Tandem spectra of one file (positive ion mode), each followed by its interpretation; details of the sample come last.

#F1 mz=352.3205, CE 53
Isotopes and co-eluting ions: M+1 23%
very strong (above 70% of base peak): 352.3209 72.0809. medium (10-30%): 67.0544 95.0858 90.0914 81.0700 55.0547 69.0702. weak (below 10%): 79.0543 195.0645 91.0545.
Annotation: Tentatively 2-(dimethylamino)ethyl (9Z,12Z)-octadeca-9,12-dienoate, CCCCCC=CCC=CCCCCCCCC(=O)OCCN(C)C or a related isomer (C22H41NO2, [M+H]+). Likely class: Fatty Acyls. (p = 0.55). It comes off at 23.6 min.
Ranked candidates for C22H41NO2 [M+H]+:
  55% 2-(dimethylamino)ethyl (9Z,12Z)-octadeca-9,12-dienoate, CCCCCC=CCC=CCCCCCCCC(=O)OCCN(C)C
  5% N-(1-hydroxybutan-2-yl)octadeca-9,12-dienamide, CCCCCC=CCC=CCCCCCCCC(=O)NC(CC)CO
  40% none of these
Fragment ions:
  352.3209 = C22H42NO2+ precursor
  95.0858 = C7H11+
  91.0545 = C7H7+
  90.0914 = C4H12NO+
  81.0700 = C6H9+
  79.0543 = C6H7+
  72.0809 = C4H10N+
  69.0702 = C5H9+
  67.0544 = C5H7+
  55.0547 = C4H7+

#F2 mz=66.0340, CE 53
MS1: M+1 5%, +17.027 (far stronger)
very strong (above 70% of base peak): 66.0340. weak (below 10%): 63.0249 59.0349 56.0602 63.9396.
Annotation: Tentative composition C4H4N+. Another ion of the same compound would help confirm this. It comes off at 23.6 min.

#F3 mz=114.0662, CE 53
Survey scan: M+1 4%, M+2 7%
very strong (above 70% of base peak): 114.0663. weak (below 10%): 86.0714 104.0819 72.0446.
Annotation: Likely Creatinine, CN1CC(=O)NC1=N (C4H7N3O, [M+H]+). (p = 0.71). It comes off at 23.7 min.
Ranked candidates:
  71% Creatinine, CN1CC(=O)NC1=N as [M+H]+
  5% Creatine, CN(CC(=O)O)C(=N)N as [M+H-H2O]+
  24% none of these
Fragment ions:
  114.0663 = C4H8N3O+ precursor
  86.0714 = C3H8N3+
  72.0446 = C3H6NO+

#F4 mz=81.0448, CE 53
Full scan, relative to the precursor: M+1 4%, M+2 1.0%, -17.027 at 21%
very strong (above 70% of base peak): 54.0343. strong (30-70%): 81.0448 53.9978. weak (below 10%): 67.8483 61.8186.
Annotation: Ion C4H5N2+, likely [M+H]+ of C4H4N2; structure open. (p = 0.88). It comes off at 23.7 min.
Ranked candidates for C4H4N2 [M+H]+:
  29% Pyrimidine, c1cncnc1
  7% Pyridazine, c1ccnnc1
  7% Pyrazine, c1cnccn1
  57% none of these
Fragment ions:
  81.0448 = C4H5N2+ precursor
  54.0343 = C3H4N+

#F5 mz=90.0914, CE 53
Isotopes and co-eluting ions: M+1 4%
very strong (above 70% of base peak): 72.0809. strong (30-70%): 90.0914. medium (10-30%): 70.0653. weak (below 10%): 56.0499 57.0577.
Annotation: Likely Dimethylethanolamine, CN(C)CCO (C4H11NO, [M+H]+). Likely class: Organonitrogen compounds. (p = 0.77). It comes off at 23.7 min.
Ranked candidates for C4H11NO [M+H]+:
  77% Dimethylethanolamine, CN(C)CCO
  23% none of these
Fragment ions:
  90.0914 = C4H12NO+ precursor
  72.0809 = C4H10N+

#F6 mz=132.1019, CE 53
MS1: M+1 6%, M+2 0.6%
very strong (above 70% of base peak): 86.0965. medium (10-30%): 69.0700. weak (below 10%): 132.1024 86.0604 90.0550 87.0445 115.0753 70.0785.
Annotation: Tentatively Isoleucine, CCC(C)C(N)C(=O)O or a related isomer (C6H13NO2, [M+H]+). Likely class: Carboxylic acids and derivatives. (p = 0.52). It comes off at 23.7 min.
Ranked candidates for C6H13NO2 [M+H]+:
  34% Isoleucine, CCC(C)C(N)C(=O)O
  9% Leucine, CC(C)CC(N)C(=O)O
  3% Norleucine, CCCCC(N)C(=O)O
  54% none of these
Fragment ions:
  132.1024 = C6H14NO2+ precursor
  90.0550 = C3H8NO2+
  87.0445 = C4H7O2+
  86.0965 = C5H12N+
  86.0604 = C4H8NO+
  69.0700 = C5H9+

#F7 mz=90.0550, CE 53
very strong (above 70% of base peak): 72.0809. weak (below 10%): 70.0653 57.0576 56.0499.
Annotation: Ion formula C3H8NO2+; adduct and structure open. Much of the strong signal is not assigned to this ion. The spectrum may be mixed. It comes off at 23.7 min.

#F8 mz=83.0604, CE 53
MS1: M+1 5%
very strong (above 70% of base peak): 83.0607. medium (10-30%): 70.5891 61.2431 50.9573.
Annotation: Ion formula C4H7N2+; adduct and structure open. A better scan would help confirm this. It comes off at 23.7 min.

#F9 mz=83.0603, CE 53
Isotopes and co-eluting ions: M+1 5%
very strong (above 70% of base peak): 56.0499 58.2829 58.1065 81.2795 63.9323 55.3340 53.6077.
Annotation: Ion formula C4H7N2+; adduct and structure open. A better scan would help confirm this. Much of the strong signal is not assigned to this ion. It comes off at 23.7 min.

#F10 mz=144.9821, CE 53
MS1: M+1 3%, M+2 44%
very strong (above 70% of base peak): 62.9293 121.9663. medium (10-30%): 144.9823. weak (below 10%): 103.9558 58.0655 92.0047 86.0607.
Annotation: Likely inorganic or metal-containing ion. (p = 0.80). It comes off at 23.7 min.

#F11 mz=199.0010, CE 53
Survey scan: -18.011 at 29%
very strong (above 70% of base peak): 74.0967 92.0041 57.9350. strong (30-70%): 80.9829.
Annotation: Likely inorganic or metal-containing ion. A better scan would help confirm this. (p = 0.78). It comes off at 23.7 min.

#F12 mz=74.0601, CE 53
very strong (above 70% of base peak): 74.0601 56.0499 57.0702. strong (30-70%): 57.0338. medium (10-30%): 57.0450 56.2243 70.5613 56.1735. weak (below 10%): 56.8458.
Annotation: Ion C3H8NO+, likely [M+H]+ of C3H7NO; structure open. The spectrum may be mixed. It comes off at 23.8 min.

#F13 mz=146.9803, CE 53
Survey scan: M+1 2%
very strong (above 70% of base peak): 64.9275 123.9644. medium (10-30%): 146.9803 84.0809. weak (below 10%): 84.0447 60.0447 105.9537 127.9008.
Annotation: Likely inorganic or metal-containing ion. (p = 0.80). It comes off at 23.8 min.

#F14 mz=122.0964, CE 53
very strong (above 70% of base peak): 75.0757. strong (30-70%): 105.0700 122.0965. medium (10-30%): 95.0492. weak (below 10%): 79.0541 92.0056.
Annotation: Ion formula C8H12N+; adduct and structure open. Much of the strong signal is not assigned to this ion. The spectrum may be mixed. It comes off at 23.8 min.

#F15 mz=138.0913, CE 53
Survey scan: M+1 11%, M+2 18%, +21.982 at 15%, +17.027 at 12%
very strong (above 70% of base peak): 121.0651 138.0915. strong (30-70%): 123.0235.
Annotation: Ion formula C8H12NO+; adduct and structure open. Likely class: Benzene and substituted derivatives. A better scan would help confirm this. (p = 0.98). It comes off at 23.8 min.
Fragment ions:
  138.0915 = C8H12NO+ precursor
  121.0651 = C8H9O+

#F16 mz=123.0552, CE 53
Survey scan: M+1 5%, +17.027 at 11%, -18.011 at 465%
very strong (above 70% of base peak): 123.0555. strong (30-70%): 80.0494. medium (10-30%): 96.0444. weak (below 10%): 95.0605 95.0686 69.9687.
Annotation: [M+H]+ of C6H6N2O; best candidate, uncertain: Nicotinamide, NC(=O)c1cccnc1. Likely class: Pyridines and derivatives. (p = 0.69). It comes off at 23.8 min.
Ranked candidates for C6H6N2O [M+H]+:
  69% Nicotinamide, NC(=O)c1cccnc1
  4% Isonicotinamide, NC(=O)c1ccncc1
  27% none of these
Fragment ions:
  123.0555 = C6H7N2O+ precursor
  96.0444 = C5H6NO+
  95.0605 = C5H7N2+
  80.0494 = C5H6N+

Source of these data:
Instrument: Thermo Q Exactive Orbitrap
Sample metadata: run type: blank
Title: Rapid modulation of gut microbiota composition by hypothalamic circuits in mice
